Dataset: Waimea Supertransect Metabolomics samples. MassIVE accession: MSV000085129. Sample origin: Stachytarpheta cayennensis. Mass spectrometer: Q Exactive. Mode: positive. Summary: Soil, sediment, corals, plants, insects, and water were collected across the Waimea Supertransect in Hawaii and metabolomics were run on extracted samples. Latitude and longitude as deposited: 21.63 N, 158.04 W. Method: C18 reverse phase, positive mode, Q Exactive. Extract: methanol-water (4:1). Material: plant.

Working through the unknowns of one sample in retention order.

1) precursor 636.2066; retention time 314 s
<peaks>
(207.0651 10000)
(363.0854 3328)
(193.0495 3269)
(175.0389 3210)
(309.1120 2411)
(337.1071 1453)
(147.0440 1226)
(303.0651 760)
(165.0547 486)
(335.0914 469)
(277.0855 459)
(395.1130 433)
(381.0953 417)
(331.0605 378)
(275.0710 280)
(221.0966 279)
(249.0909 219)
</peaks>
Ion C33H34NO12+, likely [M+NH4]+ of C33H30O12; structure open.
Assigned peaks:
m/z 147.0440 C9H7O2+
m/z 165.0547 C9H9O3+
m/z 175.0389 C10H7O3+
m/z 193.0495 C10H9O4+
m/z 207.0651 C11H11O4+
m/z 277.0855 C18H13O3+
m/z 303.0651 C19H11O4+
m/z 309.1120 C19H17O4+
m/z 335.0914 C20H15O5+
m/z 337.1071 C20H17O5+
m/z 395.1130 C22H19O7+

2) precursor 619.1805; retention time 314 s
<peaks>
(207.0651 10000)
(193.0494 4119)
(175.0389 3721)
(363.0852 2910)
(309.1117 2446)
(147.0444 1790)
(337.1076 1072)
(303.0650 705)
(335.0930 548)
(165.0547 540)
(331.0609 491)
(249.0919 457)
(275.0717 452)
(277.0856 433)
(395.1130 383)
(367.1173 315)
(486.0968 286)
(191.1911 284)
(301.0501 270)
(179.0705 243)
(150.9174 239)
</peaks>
Best ion formula, uncertain: C33H31O12+.
Assigned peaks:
m/z 147.0444 C9H7O2+
m/z 165.0547 C9H9O3+
m/z 175.0389 C10H7O3+
m/z 193.0494 C10H9O4+
m/z 207.0651 C11H11O4+
m/z 249.0919 C17H13O2+
m/z 277.0856 C18H13O3+
m/z 303.0650 C19H11O4+
m/z 309.1117 C19H17O4+
m/z 331.0609 C20H11O5+
m/z 335.0930 C20H15O5+
m/z 337.1076 C20H17O5+

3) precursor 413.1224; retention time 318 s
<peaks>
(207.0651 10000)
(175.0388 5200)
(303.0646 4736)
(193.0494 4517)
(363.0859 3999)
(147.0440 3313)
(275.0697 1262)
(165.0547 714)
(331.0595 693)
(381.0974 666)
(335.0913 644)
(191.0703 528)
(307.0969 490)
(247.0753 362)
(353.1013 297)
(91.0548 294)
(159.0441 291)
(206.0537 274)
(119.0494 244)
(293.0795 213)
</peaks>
Best ion formula, uncertain: C22H21O8+.
Assigned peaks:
m/z 147.0440 C9H7O2+
m/z 165.0547 C9H9O3+
m/z 175.0388 C10H7O3+
m/z 191.0703 C11H11O3+
m/z 193.0494 C10H9O4+
m/z 207.0651 C11H11O4+
m/z 307.0969 C19H15O4+ (C3H6O4 lost)
m/z 335.0913 C20H15O5+ (C2H6O3 lost)
m/z 363.0859 C21H15O6+ (CH6O2 lost)
m/z 381.0974 C21H17O7+ (CH4O lost)

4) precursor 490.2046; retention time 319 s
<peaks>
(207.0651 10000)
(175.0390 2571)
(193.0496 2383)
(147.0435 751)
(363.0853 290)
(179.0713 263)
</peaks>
Best ion formula, uncertain: C25H32NO9+.
Assigned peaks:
m/z 147.0435 C9H7O2+
m/z 175.0390 C10H7O3+
m/z 193.0496 C10H9O4+
m/z 207.0651 C11H11O4+

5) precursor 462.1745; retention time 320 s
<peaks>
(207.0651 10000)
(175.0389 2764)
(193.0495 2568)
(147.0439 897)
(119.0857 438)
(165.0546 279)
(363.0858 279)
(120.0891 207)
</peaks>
Ion C23H28NO9+, likely [M+NH4]+ of C23H24O9; structure open.
Assigned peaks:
m/z 119.0857 C9H11+
m/z 147.0439 C9H7O2+
m/z 175.0389 C10H7O3+
m/z 193.0495 C10H9O4+
m/z 207.0651 C11H11O4+

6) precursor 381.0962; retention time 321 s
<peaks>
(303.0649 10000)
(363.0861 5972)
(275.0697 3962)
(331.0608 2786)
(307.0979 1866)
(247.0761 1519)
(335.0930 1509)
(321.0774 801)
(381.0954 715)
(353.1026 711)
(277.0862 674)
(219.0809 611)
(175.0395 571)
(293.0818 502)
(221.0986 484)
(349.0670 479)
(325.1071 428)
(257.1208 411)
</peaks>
Best ion formula, uncertain: C21H17O7+.
Assigned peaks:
m/z 175.0395 C10H7O3+
m/z 219.0809 C16H11O+ (C5H6O6 lost)
m/z 247.0761 C17H11O2+ (C4H6O5 lost)
m/z 275.0697 C18H11O3+ (C3H6O4 lost)
m/z 277.0862 C18H13O3+ (C3H4O4 lost)
m/z 293.0818 C18H13O4+ (C3H4O3 lost)
m/z 303.0649 C19H11O4+ (C2H6O3 lost)
m/z 307.0979 C19H15O4+ (C2H2O3 lost)
m/z 325.1071 C19H17O5+ (C2O2 lost)
m/z 331.0608 C20H11O5+ (CH6O2 lost)
m/z 335.0930 C20H15O5+ (CH2O2 lost)
m/z 353.1026 C20H17O6+ (CO lost)
m/z 363.0861 C21H15O6+ (H2O lost)
m/z 381.0954 C21H17O7+ (precursor)

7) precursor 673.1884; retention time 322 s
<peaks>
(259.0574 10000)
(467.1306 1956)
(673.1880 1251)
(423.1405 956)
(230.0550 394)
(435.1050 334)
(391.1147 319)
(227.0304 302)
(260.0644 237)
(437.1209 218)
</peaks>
Best ion formula, uncertain: C34H34NaO13+.
Assigned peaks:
m/z 259.0574 C12H12NaO5+
m/z 467.1306 C23H24NaO9+
m/z 673.1880 C34H34NaO13+ (precursor)

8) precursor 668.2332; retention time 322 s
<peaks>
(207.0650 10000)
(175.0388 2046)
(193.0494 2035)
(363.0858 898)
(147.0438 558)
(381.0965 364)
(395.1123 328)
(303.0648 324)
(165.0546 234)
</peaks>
Best ion formula, uncertain: C34H38NO13+.
Assigned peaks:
m/z 147.0438 C9H7O2+
m/z 175.0388 C10H7O3+
m/z 193.0494 C10H9O4+
m/z 207.0650 C11H11O4+
m/z 363.0858 C21H15O6+

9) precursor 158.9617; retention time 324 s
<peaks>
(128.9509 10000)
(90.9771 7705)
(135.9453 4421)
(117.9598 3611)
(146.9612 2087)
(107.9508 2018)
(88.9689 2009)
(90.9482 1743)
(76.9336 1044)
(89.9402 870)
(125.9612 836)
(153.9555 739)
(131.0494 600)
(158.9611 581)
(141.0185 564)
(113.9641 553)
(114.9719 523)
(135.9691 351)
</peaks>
Reads as inorganic or metal-containing ion.

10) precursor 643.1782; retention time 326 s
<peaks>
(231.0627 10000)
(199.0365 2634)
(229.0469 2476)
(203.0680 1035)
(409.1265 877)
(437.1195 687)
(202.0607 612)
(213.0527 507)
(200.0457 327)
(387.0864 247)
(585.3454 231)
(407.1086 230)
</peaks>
Ion C33H32NaO12+, likely [M+Na]+ of C33H32O12; structure open.
Assigned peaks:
m/z 199.0365 C10H8NaO3+
m/z 203.0680 C10H12NaO3+
m/z 213.0527 C11H10NaO3+
m/z 229.0469 C11H10NaO4+
m/z 231.0627 C11H12NaO4+
m/z 409.1265 C21H22NaO7+

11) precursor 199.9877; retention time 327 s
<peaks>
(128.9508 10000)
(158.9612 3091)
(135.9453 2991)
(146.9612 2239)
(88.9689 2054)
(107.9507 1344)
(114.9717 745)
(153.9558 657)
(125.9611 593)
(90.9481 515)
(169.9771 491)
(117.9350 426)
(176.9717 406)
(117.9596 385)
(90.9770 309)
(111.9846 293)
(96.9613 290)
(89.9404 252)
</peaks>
Reads as inorganic or metal-containing ion.

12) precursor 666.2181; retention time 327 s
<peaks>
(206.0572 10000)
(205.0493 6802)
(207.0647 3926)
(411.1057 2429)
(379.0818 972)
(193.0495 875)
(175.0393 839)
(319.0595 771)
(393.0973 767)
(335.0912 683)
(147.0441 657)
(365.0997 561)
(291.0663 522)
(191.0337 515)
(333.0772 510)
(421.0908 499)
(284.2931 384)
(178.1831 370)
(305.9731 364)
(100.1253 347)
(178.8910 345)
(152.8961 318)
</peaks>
Best ion formula, uncertain: C34H36NO13+. Another ion of the same compound would help confirm this.
Assigned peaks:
m/z 147.0441 C9H7O2+
m/z 175.0393 C10H7O3+
m/z 191.0337 C10H7O4+
m/z 193.0495 C10H9O4+
m/z 205.0493 C11H9O4+
m/z 206.0572 C11H10O4+•
m/z 207.0647 C11H11O4+
m/z 291.0663 C18H11O4+
m/z 333.0772 C20H13O5+
m/z 335.0912 C20H15O5+
m/z 379.0818 C21H15O7+
m/z 393.0973 C22H17O7+

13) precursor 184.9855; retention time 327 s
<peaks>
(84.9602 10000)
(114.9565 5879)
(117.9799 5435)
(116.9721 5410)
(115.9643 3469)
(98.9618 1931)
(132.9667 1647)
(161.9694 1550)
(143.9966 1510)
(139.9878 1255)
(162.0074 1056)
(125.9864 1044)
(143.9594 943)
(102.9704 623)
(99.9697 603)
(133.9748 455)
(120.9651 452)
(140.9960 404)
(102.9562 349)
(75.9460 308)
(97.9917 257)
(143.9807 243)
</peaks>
Reads as inorganic or metal-containing ion.

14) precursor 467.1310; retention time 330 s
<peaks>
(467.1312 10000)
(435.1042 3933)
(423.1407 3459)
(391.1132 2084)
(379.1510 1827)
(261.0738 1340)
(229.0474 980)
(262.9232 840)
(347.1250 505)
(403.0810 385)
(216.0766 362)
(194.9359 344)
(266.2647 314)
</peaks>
Ion C23H24NaO9+, likely [M+Na]+ of C23H24O9; structure open.
Assigned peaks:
m/z 229.0474 C11H10NaO4+
m/z 261.0738 C12H14NaO5+
m/z 347.1250 C20H20NaO4+ (C3H4O5 lost)
m/z 379.1510 C21H24NaO5+ (C2O4 lost)
m/z 423.1407 C22H24NaO7+ (CO2 lost)
m/z 467.1312 C23H24NaO9+ (precursor)

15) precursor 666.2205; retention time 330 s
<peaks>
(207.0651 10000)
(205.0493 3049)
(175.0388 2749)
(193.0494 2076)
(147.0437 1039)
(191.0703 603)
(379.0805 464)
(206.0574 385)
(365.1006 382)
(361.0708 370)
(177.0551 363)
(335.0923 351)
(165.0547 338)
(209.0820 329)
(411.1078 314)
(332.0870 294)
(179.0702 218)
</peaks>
Formula candidates: C33H37N3O10P+, score 0.15.

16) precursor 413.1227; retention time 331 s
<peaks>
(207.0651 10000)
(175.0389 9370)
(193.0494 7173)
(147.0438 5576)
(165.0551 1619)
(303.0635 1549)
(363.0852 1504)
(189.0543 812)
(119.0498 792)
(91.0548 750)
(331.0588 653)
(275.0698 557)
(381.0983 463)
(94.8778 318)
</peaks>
Best ion formula, uncertain: C22H21O8+.
Assigned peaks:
m/z 91.0548 C7H7+
m/z 119.0498 C8H7O+
m/z 147.0438 C9H7O2+
m/z 165.0551 C9H9O3+
m/z 175.0389 C10H7O3+
m/z 189.0543 C11H9O3+
m/z 193.0494 C10H9O4+
m/z 207.0651 C11H11O4+
m/z 275.0698 C18H11O3+ (C4H10O5 lost)
m/z 381.0983 C21H17O7+ (CH4O lost)

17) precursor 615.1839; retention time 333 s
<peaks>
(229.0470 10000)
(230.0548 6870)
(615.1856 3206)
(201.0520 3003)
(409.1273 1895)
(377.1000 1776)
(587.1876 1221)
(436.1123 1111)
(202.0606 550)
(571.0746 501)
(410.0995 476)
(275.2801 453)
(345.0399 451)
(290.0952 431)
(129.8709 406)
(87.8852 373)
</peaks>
Best ion formula, uncertain: C32H32NaO11+.
Assigned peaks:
m/z 201.0520 C10H10NaO3+
m/z 229.0470 C11H10NaO4+
m/z 230.0548 C11H11NaO4+•
m/z 377.1000 C20H18NaO6+
m/z 409.1273 C21H22NaO7+
m/z 436.1123 C22H21NaO8+•
m/z 615.1856 C32H32NaO11+ (precursor)

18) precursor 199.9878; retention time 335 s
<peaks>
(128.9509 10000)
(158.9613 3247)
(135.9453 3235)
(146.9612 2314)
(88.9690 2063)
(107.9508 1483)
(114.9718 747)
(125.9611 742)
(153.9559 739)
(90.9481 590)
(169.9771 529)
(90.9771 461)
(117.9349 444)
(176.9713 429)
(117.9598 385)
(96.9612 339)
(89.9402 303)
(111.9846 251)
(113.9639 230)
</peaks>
Reads as inorganic or metal-containing ion.

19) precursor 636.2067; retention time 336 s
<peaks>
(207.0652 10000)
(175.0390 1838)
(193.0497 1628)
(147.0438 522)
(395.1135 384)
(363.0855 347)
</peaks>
Ion C33H34NO12+, likely [M+NH4]+ of C33H30O12; structure open.
Assigned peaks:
m/z 147.0438 C9H7O2+
m/z 175.0390 C10H7O3+
m/z 193.0497 C10H9O4+
m/z 207.0652 C11H11O4+

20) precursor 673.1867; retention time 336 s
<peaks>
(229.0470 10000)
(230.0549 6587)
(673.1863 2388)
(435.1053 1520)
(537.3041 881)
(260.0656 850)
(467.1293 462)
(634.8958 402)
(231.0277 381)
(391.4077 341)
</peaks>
Ion C34H34NaO13+, likely [M+Na]+ of C34H34O13; structure open. This scan alone may not settle the call.
Assigned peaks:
m/z 229.0470 C11H10NaO4+
m/z 230.0549 C11H11NaO4+•
m/z 435.1053 C22H20NaO8+
m/z 467.1293 C32H19O4+
m/z 673.1863 C34H34NaO13+ (precursor)

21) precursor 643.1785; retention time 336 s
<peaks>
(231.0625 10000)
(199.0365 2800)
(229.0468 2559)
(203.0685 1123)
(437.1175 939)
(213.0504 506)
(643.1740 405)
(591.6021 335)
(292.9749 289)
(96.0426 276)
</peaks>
Ion C33H32NaO12+, likely [M+Na]+ of C33H32O12; structure open.
Assigned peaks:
m/z 199.0365 C10H8NaO3+
m/z 203.0685 C10H12NaO3+
m/z 229.0468 C11H10NaO4+
m/z 231.0625 C11H12NaO4+
m/z 437.1175 C31H17O3+
m/z 643.1740 C33H32NaO12+ (precursor)

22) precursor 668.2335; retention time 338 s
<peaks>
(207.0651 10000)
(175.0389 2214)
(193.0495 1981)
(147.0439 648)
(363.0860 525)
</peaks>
Best ion formula, uncertain: C34H38NO13+.
Assigned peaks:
m/z 147.0439 C9H7O2+
m/z 175.0389 C10H7O3+
m/z 193.0495 C10H9O4+
m/z 207.0651 C11H11O4+
m/z 363.0860 C21H15O6+
